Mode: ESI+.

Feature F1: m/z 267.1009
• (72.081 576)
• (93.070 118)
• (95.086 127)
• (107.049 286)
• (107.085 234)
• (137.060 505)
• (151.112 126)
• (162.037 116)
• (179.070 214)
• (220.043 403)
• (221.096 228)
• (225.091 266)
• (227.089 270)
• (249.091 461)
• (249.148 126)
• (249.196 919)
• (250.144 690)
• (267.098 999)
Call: The ion is C17H15O3+. This scan alone may not settle the call. Eluted at 3.4 min.

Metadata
Organism or sample type: Homo sapiens
Instrument: Q Exactive
Preparation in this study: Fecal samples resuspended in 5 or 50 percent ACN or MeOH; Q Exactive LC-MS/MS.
This injection: material: feces; extract: 5% methanol
Study: Fecal characterization test dataset
Accession: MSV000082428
